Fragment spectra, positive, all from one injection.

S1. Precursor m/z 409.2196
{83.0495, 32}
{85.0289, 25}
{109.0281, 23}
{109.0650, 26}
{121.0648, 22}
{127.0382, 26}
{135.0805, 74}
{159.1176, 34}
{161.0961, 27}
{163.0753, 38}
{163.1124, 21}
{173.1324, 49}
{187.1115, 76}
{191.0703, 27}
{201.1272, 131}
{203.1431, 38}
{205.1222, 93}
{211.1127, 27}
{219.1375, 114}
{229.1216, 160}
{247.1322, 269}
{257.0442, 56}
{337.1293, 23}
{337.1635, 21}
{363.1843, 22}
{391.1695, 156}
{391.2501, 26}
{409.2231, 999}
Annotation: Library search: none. No formula scored well. By mass alone: 173.1324 C13H17+, 163.1124 C11H15O+, 135.0805 C9H11O+, 121.0648 C8H9O+, 109.0650 C7H9O+, 85.0289 C4H5O2+, 83.0495 C5H7O+. tR 4.7 min.

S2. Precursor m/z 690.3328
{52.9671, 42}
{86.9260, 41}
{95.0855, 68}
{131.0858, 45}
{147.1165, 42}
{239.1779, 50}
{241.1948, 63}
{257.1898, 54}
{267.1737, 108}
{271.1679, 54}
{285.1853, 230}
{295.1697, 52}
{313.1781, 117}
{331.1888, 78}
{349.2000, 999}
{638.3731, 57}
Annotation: Likely formula C32H48O15 ([M+NH4]+, ion C32H52NO15+). tR 4.8 min.
Peak assignments: 95.0855: C7H11+; 131.0858: C10H11+; 147.1165: C11H15+; 239.1779: C18H23+; 241.1948: C18H25+; 257.1898: C18H25O+; 267.1737: C19H23O+; 271.1679: C18H23O2+; 285.1853: C19H25O2+; 295.1697: C20H23O2+; 313.1781: C20H25O3+; 331.1888: C20H27O4+; 349.2000: C20H29O5+

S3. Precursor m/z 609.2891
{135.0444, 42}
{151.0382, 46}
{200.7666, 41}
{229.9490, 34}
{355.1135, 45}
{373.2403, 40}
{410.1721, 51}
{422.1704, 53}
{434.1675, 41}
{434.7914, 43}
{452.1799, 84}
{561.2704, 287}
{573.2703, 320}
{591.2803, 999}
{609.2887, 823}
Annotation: Tentative composition C31H45O12+. A better scan would help confirm this. tR 4.8 min.
Peak assignments: 135.0444: C8H7O2+; 151.0382: C8H7O3+; 561.2704: C30H41O10+ (CH4O2 lost); 573.2703: C31H41O10+ (2 H2O lost); 591.2803: C31H43O11+ (H2O lost); 609.2887: precursor

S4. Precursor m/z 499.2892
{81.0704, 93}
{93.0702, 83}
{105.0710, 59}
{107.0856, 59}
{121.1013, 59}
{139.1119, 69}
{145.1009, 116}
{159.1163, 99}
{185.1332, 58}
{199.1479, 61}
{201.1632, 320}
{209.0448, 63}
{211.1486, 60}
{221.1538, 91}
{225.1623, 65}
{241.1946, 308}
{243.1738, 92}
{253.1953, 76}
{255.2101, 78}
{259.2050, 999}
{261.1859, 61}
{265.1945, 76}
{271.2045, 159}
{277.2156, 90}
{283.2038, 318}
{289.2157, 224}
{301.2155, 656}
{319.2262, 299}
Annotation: Tentative composition C26H43O9+. tR 4.8 min.
Peak assignments: 81.0704: C6H9+; 93.0702: C7H9+; 107.0856: C8H11+; 121.1013: C9H13+; 139.1119: C9H15O+; 145.1009: C11H13+; 159.1163: C12H15+; 185.1332: C14H17+; 199.1479: C15H19+; 201.1632: C15H21+; 209.0448: C10H9O5+; 211.1486: C16H19+; 221.1538: C14H21O2+; 241.1946: C18H25+; 243.1738: C17H23O+; 253.1953: C19H25+; 255.2101: C19H27+; 259.2050: C18H27O+; 261.1859: C17H25O2+; 265.1945: C20H25+; 271.2045: C19H27O+; 277.2156: C18H29O2+; 289.2157: C19H29O2+; 301.2155: C20H29O2+ (C6H14O7 lost); 319.2262: C20H31O3+ (C6H12O6 lost)

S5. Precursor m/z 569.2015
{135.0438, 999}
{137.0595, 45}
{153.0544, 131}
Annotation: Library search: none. Formula candidates: C30H33O11+ 0.74. The first would be C30H32O11 as [M+H]+. Assuming C30H33O11+: main product ions: 153.0544 C8H9O3+, 137.0595 C8H9O2+, 135.0438 C8H7O2+. tR 4.8 min.

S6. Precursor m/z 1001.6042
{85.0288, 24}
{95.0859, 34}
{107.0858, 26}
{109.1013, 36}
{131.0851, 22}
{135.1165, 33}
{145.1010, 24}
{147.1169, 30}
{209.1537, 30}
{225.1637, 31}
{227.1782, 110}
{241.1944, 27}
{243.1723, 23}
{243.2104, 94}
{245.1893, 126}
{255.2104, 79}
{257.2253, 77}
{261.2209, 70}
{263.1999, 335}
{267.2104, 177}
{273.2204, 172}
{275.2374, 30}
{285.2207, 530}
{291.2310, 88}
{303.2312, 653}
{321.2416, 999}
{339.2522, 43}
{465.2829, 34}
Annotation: Tentative composition C52H89O18+. tR 4.8 min.
Peak assignments: 227.1782: C17H23+; 243.2104: C18H27+; 245.1893: C17H25O+; 255.2104: C19H27+; 257.2253: C19H29+; 261.2209: C18H29O+; 263.1999: C17H27O2+; 267.2104: C20H27+; 273.2204: C19H29O+; 285.2207: C20H29O+; 291.2310: C19H31O2+; 303.2312: C20H31O2+; 321.2416: C20H33O3+; 339.2522: C20H35O4+

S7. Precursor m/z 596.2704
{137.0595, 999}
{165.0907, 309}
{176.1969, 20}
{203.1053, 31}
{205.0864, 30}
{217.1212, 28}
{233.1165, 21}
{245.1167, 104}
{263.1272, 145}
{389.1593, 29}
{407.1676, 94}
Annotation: Tentative composition C29H42NO12+. tR 4.9 min.
Peak assignments: 137.0595: C8H9O2+; 165.0907: C10H13O2+; 245.1167: C15H17O3+; 263.1272: C15H19O4+; 407.1676: C21H27O8+ (C8H15NO4 lost)

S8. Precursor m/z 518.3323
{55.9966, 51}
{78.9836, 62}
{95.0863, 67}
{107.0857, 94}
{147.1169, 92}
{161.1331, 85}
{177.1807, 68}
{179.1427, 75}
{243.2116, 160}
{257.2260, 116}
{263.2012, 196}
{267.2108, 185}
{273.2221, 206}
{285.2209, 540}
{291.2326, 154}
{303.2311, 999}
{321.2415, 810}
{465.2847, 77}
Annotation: Likely formula C26H44O9 ([M+NH4]+, ion C26H48NO9+). Class: Prenol lipids. tR 4.9 min.
Peak assignments: 95.0863: C7H11+; 107.0857: C8H11+; 147.1169: C11H15+; 161.1331: C12H17+; 179.1427: C12H19O+; 243.2116: C18H27+; 257.2260: C19H29+; 263.2012: C17H27O2+; 267.2108: C20H27+; 273.2221: C19H29O+; 291.2326: C19H31O2+; 321.2415: C20H33O3+ (C6H15NO6 lost); 465.2847: C26H41O7+ (2 H2O + NH3 lost)

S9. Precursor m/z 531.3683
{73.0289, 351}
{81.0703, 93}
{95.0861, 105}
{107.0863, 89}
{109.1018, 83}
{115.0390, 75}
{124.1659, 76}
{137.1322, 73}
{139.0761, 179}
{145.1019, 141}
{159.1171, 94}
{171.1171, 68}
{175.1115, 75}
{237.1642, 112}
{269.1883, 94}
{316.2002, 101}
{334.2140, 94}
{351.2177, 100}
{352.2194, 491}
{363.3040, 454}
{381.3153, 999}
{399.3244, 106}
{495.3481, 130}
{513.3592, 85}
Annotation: Tentative composition C32H51O6+. Class: Steroids and steroid derivatives. tR 5.0 min.
Peak assignments: 73.0289: C3H5O2+; 81.0703: C6H9+; 95.0861: C7H11+; 107.0863: C8H11+; 109.1018: C8H13+; 115.0390: C5H7O3+; 137.1322: C10H17+; 139.0761: C8H11O2+; 145.1019: C11H13+; 159.1171: C12H15+; 171.1171: C13H15+; 175.1115: C12H15O+; 237.1642: C18H21+; 351.2177: C20H31O5+ (C12H20O lost); 363.3040: C27H39+ (C5H12O6 lost); 381.3153: C27H41O+ (C5H10O5 lost); 399.3244: C27H43O2+ (C5H8O4 lost); 495.3481: C32H47O4+ (2 H2O lost); 513.3592: C32H49O5+ (H2O lost)

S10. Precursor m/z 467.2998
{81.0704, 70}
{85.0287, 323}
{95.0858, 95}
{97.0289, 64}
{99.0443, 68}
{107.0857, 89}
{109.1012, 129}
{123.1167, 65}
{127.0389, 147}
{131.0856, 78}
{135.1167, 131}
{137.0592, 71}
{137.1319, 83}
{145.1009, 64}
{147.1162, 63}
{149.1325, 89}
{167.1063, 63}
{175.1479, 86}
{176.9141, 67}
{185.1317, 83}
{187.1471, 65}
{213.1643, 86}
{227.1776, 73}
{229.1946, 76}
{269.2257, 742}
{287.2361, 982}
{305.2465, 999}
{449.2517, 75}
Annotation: Tentative composition C26H43O7+. Possibly formed in the source. tR 5.0 min.
Peak assignments: 81.0704: C6H9+; 85.0287: C4H5O2+; 95.0858: C7H11+; 97.0289: C5H5O2+; 99.0443: C5H7O2+; 107.0857: C8H11+; 109.1012: C8H13+; 123.1167: C9H15+; 127.0389: C6H7O3+; 131.0856: C10H11+; 135.1167: C10H15+; 137.0592: C8H9O2+; 137.1319: C10H17+; 145.1009: C11H13+; 147.1162: C11H15+; 149.1325: C11H17+; 167.1063: C10H15O2+; 175.1479: C13H19+; 185.1317: C14H17+; 187.1471: C14H19+; 213.1643: C16H21+; 229.1946: C17H25+; 269.2257: C20H29+ (C6H14O7 lost); 287.2361: C20H31O+ (C6H12O6 lost); 305.2465: C20H33O2+ (C6H10O5 lost)

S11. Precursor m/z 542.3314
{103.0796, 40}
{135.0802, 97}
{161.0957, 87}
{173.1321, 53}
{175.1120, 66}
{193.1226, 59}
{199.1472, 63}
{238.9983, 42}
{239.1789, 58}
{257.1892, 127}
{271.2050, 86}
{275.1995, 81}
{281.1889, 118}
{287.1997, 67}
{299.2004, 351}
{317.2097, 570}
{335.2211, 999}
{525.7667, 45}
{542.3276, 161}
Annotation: Tentative composition C28H48NO9+. A better scan would help confirm this. tR 5.0 min.
Peak assignments: 135.0802: C9H11O+; 161.0957: C11H13O+; 173.1321: C13H17+; 175.1120: C12H15O+; 193.1226: C12H17O2+; 199.1472: C15H19+; 239.1789: C18H23+; 257.1892: C18H25O+; 271.2050: C19H27O+; 275.1995: C18H27O2+; 281.1889: C20H25O+; 287.1997: C19H27O2+; 317.2097: C20H29O3+; 335.2211: C20H31O4+; 542.3276: precursor

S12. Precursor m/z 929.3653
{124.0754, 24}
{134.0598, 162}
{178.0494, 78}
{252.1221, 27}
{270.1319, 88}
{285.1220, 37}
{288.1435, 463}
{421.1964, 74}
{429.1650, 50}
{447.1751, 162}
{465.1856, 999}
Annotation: Likely formula C22H28N2O9 ([2M+H]+, ion C44H57N4O18+). This ion alone may not settle the call. tR 5.1 min.
Peak assignments: 134.0598: C8H8NO+; 178.0494: C9H8NO3+; 288.1435: C13H22NO6+

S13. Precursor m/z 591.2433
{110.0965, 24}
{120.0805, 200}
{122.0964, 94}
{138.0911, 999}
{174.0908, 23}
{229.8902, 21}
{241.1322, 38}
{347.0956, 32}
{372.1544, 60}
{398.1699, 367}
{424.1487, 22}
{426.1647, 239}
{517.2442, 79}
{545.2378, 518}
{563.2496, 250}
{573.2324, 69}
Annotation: Tentative composition C31H35N4O8+. tR 5.1 min.
Peak assignments: 120.0805: C8H10N+; 122.0964: C8H12N+; 138.0911: C8H12NO+; 372.1544: C19H22N3O5+; 398.1699: C21H24N3O5+ (C10H11NO3 lost); 426.1647: C22H24N3O6+ (C9H11NO2 lost); 517.2442: C29H33N4O5+ (C2H2O3 lost); 545.2378: C30H33N4O6+ (CH2O2 lost); 563.2496: C30H35N4O7+ (CO lost); 573.2324: C31H33N4O7+ (H2O lost)

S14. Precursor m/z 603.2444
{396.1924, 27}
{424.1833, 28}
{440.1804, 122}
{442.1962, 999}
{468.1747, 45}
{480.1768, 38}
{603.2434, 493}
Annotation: Tentative composition C31H39O12+. This ion alone may not settle the call. tR 5.1 min.
Peak assignments: 440.1804: C25H28O7+•; 442.1962: C25H30O7+•; 603.2434: precursor

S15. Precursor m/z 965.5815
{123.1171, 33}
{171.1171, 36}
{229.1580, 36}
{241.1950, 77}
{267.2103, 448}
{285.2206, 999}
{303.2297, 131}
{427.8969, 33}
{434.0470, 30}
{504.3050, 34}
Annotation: Tentative composition C52H85O16+. tR 5.2 min.
Peak assignments: 241.1950: C18H25+; 267.2103: C20H27+; 285.2206: C20H29O+

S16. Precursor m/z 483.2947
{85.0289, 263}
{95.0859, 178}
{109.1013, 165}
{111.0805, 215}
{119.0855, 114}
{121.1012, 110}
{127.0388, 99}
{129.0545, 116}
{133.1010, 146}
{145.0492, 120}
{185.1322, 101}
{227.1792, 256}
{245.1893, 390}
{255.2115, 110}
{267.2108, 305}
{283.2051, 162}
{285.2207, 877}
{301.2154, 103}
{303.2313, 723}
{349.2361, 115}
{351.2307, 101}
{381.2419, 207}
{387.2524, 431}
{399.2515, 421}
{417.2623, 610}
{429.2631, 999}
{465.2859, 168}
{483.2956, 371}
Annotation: Tentative composition C26H43O8+. A better scan would help confirm this. tR 5.2 min.
Peak assignments: 85.0289: C4H5O2+; 95.0859: C7H11+; 109.1013: C8H13+; 111.0805: C7H11O+; 119.0855: C9H11+; 121.1012: C9H13+; 127.0388: C6H7O3+; 129.0545: C6H9O3+; 133.1010: C10H13+; 145.0492: C6H9O4+; 185.1322: C14H17+; 227.1792: C17H23+; 245.1893: C17H25O+; 255.2115: C19H27+; 285.2207: C20H29O+ (C6H14O7 lost); 301.2154: C20H29O2+ (C6H14O6 lost); 303.2313: C20H31O2+ (C6H12O6 lost); 349.2361: C21H33O4+ (C5H10O4 lost); 351.2307: C24H31O2+ (C2H12O6 lost); 381.2419: C25H33O3+ (CH10O5 lost); 387.2524: C24H35O4+ (C2H8O4 lost); 399.2515: C25H35O4+ (CH8O4 lost); 417.2623: C25H37O5+ (CH6O3 lost); 429.2631: C26H37O5+ (3 H2O lost); 465.2859: C26H41O7+ (H2O lost); 483.2956: precursor

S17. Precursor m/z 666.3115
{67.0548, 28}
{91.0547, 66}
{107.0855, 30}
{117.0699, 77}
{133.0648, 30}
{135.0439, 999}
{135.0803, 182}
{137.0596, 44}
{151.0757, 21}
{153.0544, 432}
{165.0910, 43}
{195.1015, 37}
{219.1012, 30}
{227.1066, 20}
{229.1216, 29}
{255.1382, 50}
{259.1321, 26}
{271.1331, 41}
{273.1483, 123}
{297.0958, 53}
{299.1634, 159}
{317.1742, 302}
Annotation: Likely formula C33H44O13 ([M+NH4]+, ion C33H48NO13+). tR 5.2 min.
Peak assignments: 91.0547: C7H7+; 117.0699: C9H9+; 135.0439: C8H7O2+; 135.0803: C9H11O+; 137.0596: C8H9O2+; 153.0544: C8H9O3+; 165.0910: C10H13O2+; 255.1382: C17H19O2+; 271.1331: C17H19O3+; 273.1483: C17H21O3+; 297.0958: C14H17O7+; 299.1634: C19H23O3+; 317.1742: C19H25O4+

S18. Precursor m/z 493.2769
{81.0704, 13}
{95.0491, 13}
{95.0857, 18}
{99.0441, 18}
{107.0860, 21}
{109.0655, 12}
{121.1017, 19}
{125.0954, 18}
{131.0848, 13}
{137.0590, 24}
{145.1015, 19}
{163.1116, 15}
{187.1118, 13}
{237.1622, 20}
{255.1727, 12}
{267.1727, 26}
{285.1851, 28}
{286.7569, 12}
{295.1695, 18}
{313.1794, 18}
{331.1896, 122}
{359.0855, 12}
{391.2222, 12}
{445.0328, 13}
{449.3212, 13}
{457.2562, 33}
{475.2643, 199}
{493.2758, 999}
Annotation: Tentative composition C25H42NaO8+. tR 5.2 min.
Peak assignments: 81.0704: C6H9+; 95.0491: C6H7O+; 95.0857: C7H11+; 99.0441: C5H7O2+; 107.0860: C8H11+; 109.0655: C7H9O+; 121.1017: C9H13+; 125.0954: C8H13O+; 131.0848: C10H11+; 137.0590: C8H9O2+; 145.1015: C11H13+; 163.1116: C11H15O+; 187.1118: C13H15O+; 475.2643: C25H40NaO7+ (H2O lost); 493.2758: precursor

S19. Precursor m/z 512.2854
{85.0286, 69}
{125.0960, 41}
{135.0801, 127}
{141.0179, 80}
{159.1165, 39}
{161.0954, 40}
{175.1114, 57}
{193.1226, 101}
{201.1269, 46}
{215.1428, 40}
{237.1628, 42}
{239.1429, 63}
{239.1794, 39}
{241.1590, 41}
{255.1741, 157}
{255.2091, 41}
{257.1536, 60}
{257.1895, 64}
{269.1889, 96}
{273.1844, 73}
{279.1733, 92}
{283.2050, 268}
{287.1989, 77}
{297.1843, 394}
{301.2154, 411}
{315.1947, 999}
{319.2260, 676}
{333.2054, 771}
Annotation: Likely formula C26H38O9 ([M+NH4]+, ion C26H42NO9+). tR 5.3 min.
Peak assignments: 85.0286: C4H5O2+; 125.0960: C8H13O+; 135.0801: C9H11O+; 141.0179: C6H5O4+; 175.1114: C12H15O+; 193.1226: C12H17O2+; 201.1269: C14H17O+; 237.1628: C18H21+; 239.1429: C17H19O+; 241.1590: C17H21O+; 255.1741: C18H23O+; 257.1536: C17H21O2+; 257.1895: C18H25O+; 269.1889: C19H25O+; 273.1844: C18H25O2+; 279.1733: C20H23O+; 283.2050: C20H27O+; 287.1989: C19H27O2+; 301.2154: C20H29O2+; 315.1947: C20H27O3+ (C6H15NO6 lost); 319.2260: C20H31O3+ (C6H11NO6 lost); 333.2054: C20H29O4+ (C6H13NO5 lost)

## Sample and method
Sample origin: Wollemia nobilis
Acquired on: Orbitrap Fusion
Setting: botanical garden, adult live plants
Material: stem
Study: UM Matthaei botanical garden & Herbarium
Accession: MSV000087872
